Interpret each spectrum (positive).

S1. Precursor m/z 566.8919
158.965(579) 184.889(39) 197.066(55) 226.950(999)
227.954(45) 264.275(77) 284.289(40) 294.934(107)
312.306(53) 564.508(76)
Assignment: Probably not a sample metabolite as such: salt cluster ion, C8O8F12Na5+. RT 572 s.

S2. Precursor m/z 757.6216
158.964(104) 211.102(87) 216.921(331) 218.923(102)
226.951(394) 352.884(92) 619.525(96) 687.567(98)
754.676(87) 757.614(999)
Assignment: Ion formula probably C43H86N2O6P+. This scan alone may not settle the call. RT 606 s.

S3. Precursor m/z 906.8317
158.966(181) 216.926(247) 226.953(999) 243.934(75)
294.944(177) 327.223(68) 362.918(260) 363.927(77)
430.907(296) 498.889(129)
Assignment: Probably not a sample metabolite as such: salt cluster ion, C13H13O26Na14+. This scan alone may not settle the call. RT 627 s.

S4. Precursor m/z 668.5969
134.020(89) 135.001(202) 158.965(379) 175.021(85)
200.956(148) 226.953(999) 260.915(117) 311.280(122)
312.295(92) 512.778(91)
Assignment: Reads as inorganic or metal-containing ion. RT 638 s.

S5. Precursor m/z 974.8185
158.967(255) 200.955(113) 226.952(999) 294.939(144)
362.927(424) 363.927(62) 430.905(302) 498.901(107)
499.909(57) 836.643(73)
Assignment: Probably not a sample metabolite as such: salt cluster ion, C14H10O24F6Na13+. RT 643 s.

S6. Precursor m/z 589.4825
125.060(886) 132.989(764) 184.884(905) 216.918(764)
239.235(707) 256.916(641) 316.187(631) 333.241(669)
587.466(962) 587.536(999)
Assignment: Ion formula probably C35H66NaO5+. This scan alone may not settle the call. RT 592 s.

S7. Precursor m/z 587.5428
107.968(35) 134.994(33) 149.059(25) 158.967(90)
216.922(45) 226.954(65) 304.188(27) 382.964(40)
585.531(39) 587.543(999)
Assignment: Reads as inorganic or metal-containing ion. This scan alone may not settle the call. RT 637 s.

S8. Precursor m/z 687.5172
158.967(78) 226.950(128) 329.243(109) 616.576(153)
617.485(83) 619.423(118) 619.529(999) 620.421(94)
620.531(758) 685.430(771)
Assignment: Reads as inorganic or metal-containing ion. This scan alone may not settle the call. RT 648 s.

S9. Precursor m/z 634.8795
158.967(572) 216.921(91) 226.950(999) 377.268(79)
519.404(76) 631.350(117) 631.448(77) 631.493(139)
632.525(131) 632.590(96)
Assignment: Reads as inorganic or metal-containing ion. This scan alone may not settle the call. RT 571 s.

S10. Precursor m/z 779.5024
158.970(63) 200.936(45)(C4H3KO5P+) 223.131(34) 226.945(56)
292.303(35) 335.336(34) 643.400(75) 643.525(999)
644.529(391) 645.518(101)
Assignment: Ion formula probably C42H77KO8P+. Another ion of the same compound would help confirm this. RT 617 s.

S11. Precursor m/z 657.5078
158.968(64) 216.919(47) 226.951(78) 237.144(67)(C12H22NaO3+)
319.225(166) 320.218(60) 375.248(95)(C21H36NaO4+) 377.267(110)
655.500(126) 657.503(999)(C39H70NaO6+ (precursor))
Assignment: Ion formula probably C39H70NaO6+. This scan alone may not settle the call. RT 556 s.

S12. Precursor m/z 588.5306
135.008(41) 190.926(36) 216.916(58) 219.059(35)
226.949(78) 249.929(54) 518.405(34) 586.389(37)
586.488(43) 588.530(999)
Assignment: Ion formula probably C38H70NO3+. This scan alone may not settle the call. RT 594 s.

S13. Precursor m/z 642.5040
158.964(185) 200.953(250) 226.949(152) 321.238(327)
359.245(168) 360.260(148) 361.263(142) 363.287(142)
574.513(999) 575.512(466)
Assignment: Reads as inorganic or metal-containing ion. This scan alone may not settle the call. RT 580 s.

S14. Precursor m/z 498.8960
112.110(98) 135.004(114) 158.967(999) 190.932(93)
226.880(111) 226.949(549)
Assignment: Reads as inorganic or metal-containing ion. RT 560 s.

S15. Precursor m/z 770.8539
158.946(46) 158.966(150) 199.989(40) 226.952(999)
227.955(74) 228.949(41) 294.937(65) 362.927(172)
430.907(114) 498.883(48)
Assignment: Probably not a sample metabolite as such: salt cluster ion, C11H7O18F6Na10+. This scan alone may not settle the call. RT 601 s.

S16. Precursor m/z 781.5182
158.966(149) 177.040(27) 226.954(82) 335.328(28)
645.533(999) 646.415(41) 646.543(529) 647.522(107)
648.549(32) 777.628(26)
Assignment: Ion formula probably C42H79KO8P+. Another ion of the same compound would help confirm this. RT 651 s.

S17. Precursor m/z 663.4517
226.948(119) 383.144(133) 439.202(454)(C26H32O4P+) 440.207(96)
495.265(999)(C30H40O4P+) 496.263(322) 497.276(80)(C30H42O4P+) 551.324(352)(C34H48O4P+)
552.326(212) 607.383(136)
Assignment: Likely Tris(2,4-di-tert-butylphenyl)phosphate, CC(C)(C)c1ccc(OP(=O)(Oc2ccc(C(C)(C)C)cc2C(C)(C)C)Oc2ccc(C(C)(C)C)cc2C(C)(C)C)c(C(C)(C)C)c1 (C42H63O4P, [M+H]+). Class: Organic phosphoric acids and derivatives. RT 588 s.
Candidates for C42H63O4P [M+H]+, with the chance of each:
- 82% Tris(2,4-di-tert-butylphenyl)phosphate, CC(C)(C)c1ccc(OP(=O)(Oc2ccc(C(C)(C)C)cc2C(C)(C)C)Oc2ccc(C(C)(C)C)cc2C(C)(C)C)c(C(C)(C)C)c1
- 18% not listed

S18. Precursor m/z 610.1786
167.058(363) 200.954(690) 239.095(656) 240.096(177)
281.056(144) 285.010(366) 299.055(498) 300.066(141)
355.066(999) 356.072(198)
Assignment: Reads as siloxane background ion. RT 584 s.

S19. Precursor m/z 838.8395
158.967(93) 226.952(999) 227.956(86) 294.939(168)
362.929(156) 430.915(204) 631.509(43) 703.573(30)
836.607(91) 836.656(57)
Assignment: Probably not a sample metabolite as such: salt cluster ion, C12H8O20F6Na11+. RT 632 s.

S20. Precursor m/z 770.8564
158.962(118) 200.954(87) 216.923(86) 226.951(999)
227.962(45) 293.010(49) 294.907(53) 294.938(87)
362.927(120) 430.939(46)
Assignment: Probably not a sample metabolite as such: salt cluster ion, C11H7O18F6Na10+. RT 581 s.

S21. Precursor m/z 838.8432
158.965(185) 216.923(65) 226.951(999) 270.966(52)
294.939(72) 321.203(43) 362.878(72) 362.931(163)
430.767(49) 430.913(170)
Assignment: Probably not a sample metabolite as such: salt cluster ion, C12H8O20F6Na11+. RT 604 s.

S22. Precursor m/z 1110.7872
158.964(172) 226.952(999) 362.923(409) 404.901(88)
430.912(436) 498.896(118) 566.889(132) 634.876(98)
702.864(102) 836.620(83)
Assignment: Probably not a sample metabolite as such: salt cluster ion, C16H12O28F6Na15+. RT 642 s.

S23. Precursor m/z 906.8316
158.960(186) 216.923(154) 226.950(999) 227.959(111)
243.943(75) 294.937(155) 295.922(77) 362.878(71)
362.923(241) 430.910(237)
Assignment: Probably not a sample metabolite as such: salt cluster ion, C13H13O26Na14+. This scan alone may not settle the call. RT 659 s.

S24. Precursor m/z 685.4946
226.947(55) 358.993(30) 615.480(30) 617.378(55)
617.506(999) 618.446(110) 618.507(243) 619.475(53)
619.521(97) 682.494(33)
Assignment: Reads as inorganic or metal-containing ion. This scan alone may not settle the call. RT 617 s.

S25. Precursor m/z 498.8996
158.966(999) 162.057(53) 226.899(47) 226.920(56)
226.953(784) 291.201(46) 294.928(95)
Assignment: Reads as inorganic or metal-containing ion. This scan alone may not settle the call. RT 599 s.

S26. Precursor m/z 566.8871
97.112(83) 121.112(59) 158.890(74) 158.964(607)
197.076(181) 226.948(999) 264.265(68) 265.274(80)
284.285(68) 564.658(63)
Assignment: Probably not a sample metabolite as such: salt cluster ion, C8O8F12Na5+. RT 619 s.

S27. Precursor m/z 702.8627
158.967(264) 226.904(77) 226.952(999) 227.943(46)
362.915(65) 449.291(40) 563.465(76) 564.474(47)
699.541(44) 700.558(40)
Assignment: Probably not a sample metabolite as such: salt cluster ion, C7H14O21P2Na9+. This scan alone may not settle the call. RT 582 s.

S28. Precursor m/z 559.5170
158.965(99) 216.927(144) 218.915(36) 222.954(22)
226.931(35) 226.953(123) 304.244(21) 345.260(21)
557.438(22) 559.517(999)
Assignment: Reads as inorganic or metal-containing ion. RT 591 s.

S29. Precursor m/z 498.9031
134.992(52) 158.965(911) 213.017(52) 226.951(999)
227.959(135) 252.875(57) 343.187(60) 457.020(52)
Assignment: Reads as inorganic or metal-containing ion. RT 555 s.

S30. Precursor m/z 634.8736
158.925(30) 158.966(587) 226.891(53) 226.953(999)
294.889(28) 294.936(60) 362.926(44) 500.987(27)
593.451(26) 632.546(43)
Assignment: Reads as inorganic or metal-containing ion. RT 632 s.

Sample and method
Source given for the study: animalia
Acquired on: maXis
Preparation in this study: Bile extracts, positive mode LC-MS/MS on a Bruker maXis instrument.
Sample metadata: method: positive mode LC-MS/MS, maXis; material: bile
Project: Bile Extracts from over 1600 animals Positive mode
Tags: Bile Acids, Animals, Bile Salts
Repository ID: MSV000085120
